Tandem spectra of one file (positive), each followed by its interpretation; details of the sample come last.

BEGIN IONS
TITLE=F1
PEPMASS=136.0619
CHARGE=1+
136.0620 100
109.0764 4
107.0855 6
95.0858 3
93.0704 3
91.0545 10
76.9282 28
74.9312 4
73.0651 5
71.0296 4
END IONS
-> Ion formula probably C5H6N5+. tR 168 s.

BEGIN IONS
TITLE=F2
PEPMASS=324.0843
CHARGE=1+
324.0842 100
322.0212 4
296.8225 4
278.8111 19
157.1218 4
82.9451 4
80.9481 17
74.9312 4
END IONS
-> Ion formula probably C16H15NNaO5+. This ion alone may not settle the call. tR 199 s.

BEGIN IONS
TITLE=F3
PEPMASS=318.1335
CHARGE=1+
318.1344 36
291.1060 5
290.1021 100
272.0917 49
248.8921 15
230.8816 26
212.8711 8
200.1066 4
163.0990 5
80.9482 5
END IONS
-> Ion formula probably C17H20NO5+. tR 176 s.
Peaks:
- 318.1344 C17H20NO5+ precursor
- 290.1021 C15H16NO5+ (C2H4 lost)
- 272.0917 C15H14NO4+ (C2H6O lost)
- 200.1066 C13H14NO+ (C4H6O4 lost)

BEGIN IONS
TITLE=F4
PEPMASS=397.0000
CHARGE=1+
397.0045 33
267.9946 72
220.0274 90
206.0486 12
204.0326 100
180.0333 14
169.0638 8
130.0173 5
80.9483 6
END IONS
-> Candidate ion formulas, none certain: C14H10ClN4O6S+ (91% of fragment height). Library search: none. tR 177 s.

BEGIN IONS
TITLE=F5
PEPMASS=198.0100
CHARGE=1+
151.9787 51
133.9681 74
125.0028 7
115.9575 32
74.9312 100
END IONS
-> Reads as inorganic or metal-containing ion. tR 191 s.

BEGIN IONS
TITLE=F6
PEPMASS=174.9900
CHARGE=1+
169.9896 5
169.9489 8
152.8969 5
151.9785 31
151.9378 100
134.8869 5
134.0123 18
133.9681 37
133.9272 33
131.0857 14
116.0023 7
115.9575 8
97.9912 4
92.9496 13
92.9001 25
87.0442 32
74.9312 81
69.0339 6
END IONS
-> Reads as inorganic or metal-containing ion. tR 193 s.

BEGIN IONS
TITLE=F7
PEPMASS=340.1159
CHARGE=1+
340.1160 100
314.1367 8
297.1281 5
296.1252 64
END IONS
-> Ion formula probably C17H19NNaO5+. This ion alone may not settle the call. tR 179 s.
Peaks:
- 340.1160 C17H19NNaO5+ precursor
- 296.1252 C16H19NNaO3+ (CO2 lost)

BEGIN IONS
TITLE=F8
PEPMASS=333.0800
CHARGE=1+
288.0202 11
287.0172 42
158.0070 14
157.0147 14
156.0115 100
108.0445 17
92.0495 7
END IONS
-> Small ions: 108.0445 C6H6NO+, 92.0495 C6H6N+. No confident formula. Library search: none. tR 131 s.

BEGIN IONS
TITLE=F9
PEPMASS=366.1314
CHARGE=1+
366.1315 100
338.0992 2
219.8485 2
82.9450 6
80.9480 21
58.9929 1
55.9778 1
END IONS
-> The ion is C19H21NNaO5+. This ion alone may not settle the call. tR 207 s.

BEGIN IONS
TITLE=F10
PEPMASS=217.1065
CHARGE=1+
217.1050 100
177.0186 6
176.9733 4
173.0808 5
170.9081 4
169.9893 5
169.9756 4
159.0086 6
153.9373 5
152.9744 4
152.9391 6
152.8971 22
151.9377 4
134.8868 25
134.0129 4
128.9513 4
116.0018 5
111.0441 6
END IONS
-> Small ions: 173.0808 C8H13O4+, 111.0441 C6H7O2+. No confident formula. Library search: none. tR 188 s.

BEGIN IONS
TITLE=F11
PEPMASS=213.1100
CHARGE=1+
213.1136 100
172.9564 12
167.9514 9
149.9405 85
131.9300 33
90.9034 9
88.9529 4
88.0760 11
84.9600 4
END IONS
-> Reads as inorganic or metal-containing ion. tR 192 s.

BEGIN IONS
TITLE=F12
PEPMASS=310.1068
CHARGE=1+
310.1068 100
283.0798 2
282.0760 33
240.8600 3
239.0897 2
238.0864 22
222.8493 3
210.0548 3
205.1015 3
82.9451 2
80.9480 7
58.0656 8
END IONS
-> The ion is C18H16NO4+. This scan alone may not settle the call. tR 144 s.
Candidates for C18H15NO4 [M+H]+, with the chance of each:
- ethyl 4-(1,3-dioxo-4H-isoquinolin-2-yl)benzoate, CCOC(=O)c1ccc(N2C(=O)Cc3ccccc3C2=O)cc1, p=8%
- ethyl 2-(4-hydroxyphenyl)-4-oxoquinoline-1-carboxylate, CCOC(=O)n1c(-c2ccc(O)cc2)cc(=O)c2ccccc21, p=3%
- ethyl N-(2-oxo-3-phenylchromen-7-yl)carbamate, CCOC(=O)Nc1ccc2cc(-c3ccccc3)c(=O)oc2c1, p=3%
- something else, p=86%
Peaks:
- 310.1068 C18H16NO4+ precursor
- 282.0760 C16H12NO4+ (C2H4 lost)
- 238.0864 C15H12NO2+ (C3H4O2 lost)
- 210.0548 C13H8NO2+ (C5H8O2 lost)
- 205.1015 C16H13+ (C2H3NO4 lost)
- 58.0656 C3H8N+

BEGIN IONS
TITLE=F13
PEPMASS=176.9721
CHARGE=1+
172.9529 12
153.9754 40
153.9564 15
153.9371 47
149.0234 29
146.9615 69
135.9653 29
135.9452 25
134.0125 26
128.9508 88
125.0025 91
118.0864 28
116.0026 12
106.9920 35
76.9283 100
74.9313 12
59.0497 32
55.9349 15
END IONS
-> Reads as inorganic or metal-containing ion. This scan alone may not settle the call. tR 148 s.

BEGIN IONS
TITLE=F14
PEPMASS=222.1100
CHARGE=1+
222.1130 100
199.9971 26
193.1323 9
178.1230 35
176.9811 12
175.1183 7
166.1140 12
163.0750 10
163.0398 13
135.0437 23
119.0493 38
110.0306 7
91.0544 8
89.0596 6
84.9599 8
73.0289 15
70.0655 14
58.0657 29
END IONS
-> C12H16NO3+; most likely C12H15NO3 as [M+H]+. No structure assigned. tR 164 s.
Peaks:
- 222.1130 C12H16NO3+ precursor
- 178.1230 C11H16NO+ (CO2 lost)
- 163.0750 C10H11O2+ (C2H5NO lost)
- 163.0398 C9H7O3+ (C3H9N lost)
- 135.0437 C8H7O2+ (C4H9NO lost)
- 119.0493 C8H7O+ (C4H9NO2 lost)
- 91.0544 C7H7+ (C5H9NO3 lost)
- 73.0289 C3H5O2+ (C9H11NO lost)
- 70.0655 C4H8N+ (C8H8O3 lost)
- 58.0657 C3H8N+ (C9H8O3 lost)

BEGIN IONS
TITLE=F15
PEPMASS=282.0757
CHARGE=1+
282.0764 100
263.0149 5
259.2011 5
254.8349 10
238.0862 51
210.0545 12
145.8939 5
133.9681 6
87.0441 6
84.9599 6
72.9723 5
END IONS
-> Ion formula probably C16H12NO4+. This scan alone may not settle the call. tR 155 s.
Peaks:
- 282.0764 C16H12NO4+ precursor
- 238.0862 C15H12NO2+ (CO2 lost)
- 210.0545 C13H8NO2+ (C3H4O2 lost)

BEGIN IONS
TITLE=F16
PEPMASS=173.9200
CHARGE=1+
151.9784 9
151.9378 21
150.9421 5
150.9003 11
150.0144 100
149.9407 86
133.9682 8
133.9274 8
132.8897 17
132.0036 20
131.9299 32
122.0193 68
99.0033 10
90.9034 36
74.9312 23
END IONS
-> Reads as inorganic or metal-containing ion. tR 205 s.

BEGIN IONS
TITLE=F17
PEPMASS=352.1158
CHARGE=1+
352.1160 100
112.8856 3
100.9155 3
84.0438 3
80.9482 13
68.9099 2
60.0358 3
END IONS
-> The ion is C18H19NNaO5+. This ion alone may not settle the call. tR 172 s.

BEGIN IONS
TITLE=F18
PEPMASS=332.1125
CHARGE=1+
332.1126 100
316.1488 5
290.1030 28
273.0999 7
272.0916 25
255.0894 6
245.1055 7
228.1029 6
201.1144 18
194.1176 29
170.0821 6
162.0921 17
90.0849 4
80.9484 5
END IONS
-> Ion formula probably C17H18NO6+. tR 143 s.
Peaks:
- 332.1126 C17H18NO6+ precursor
- 290.1030 C15H16NO5+ (C2H2O lost)
- 273.0999 C15H15NO4+•
- 272.0916 C15H14NO4+ (C2H4O2 lost)
- 255.0894 C15H13NO3+•
- 245.1055 C14H15NO3+•
- 228.1029 C14H14NO2+ (C3H4O4 lost)
- 201.1144 C13H15NO+•
- 170.0821 C8H12NO3+ (C9H6O3 lost)
- 162.0921 C10H12NO+ (C7H6O5 lost)

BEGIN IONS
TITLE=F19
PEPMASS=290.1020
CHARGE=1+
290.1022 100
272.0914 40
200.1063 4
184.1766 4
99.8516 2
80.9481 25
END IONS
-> Ion formula probably C15H16NO5+. tR 180 s.
Peaks:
- 290.1022 C15H16NO5+ precursor
- 272.0914 C15H14NO4+ (H2O lost)
- 200.1063 C13H14NO+ (C2H2O4 lost)

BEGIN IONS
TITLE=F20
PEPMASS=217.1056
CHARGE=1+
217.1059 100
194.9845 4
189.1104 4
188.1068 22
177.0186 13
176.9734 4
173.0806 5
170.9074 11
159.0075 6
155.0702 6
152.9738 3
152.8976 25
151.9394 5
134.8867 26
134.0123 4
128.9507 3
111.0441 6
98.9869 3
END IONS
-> Ion formula probably C9H14N4NaO+. This spectrum alone may not be enough to confirm it. tR 165 s.

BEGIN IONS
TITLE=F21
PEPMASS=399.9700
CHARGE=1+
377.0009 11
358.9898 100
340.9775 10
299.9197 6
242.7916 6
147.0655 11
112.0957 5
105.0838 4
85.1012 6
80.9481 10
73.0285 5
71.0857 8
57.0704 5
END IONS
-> Small ions: 147.0655 C6H11O4+, 85.1012 C6H13+, 71.0857 C5H11+. No confident formula. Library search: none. tR 131 s.

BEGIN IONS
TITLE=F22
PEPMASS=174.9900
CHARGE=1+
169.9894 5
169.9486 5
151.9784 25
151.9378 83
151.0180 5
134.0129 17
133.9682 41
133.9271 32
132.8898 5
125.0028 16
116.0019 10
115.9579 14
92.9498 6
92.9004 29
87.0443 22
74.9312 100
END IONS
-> Reads as inorganic or metal-containing ion. tR 168 s.

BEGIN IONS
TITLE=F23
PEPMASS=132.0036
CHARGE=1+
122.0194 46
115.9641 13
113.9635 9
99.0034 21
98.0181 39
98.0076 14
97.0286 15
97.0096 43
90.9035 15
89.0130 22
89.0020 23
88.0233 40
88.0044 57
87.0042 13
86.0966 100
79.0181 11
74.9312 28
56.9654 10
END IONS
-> No confident formula. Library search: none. tR 194 s.

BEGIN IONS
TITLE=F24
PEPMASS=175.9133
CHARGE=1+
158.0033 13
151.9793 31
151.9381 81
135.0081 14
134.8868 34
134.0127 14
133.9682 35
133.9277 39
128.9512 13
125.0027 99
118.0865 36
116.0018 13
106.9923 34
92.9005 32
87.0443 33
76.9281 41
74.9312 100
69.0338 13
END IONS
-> Reads as inorganic or metal-containing ion. tR 167 s.

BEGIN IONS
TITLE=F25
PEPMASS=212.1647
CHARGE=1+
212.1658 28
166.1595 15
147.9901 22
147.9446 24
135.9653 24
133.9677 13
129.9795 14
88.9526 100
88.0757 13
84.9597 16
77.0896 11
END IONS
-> Ion formula probably C12H22NO2+. This scan alone may not settle the call. Some main peaks are unassigned, so the spectrum may be mixed. tR 168 s.

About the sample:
Acquired on: Q Exactive
Preparation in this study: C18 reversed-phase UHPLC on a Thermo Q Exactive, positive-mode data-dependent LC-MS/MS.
Material: standard mix
Run type: standard
Method: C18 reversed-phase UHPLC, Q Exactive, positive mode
Dataset: EMP 500 Metabolomics
Keywords: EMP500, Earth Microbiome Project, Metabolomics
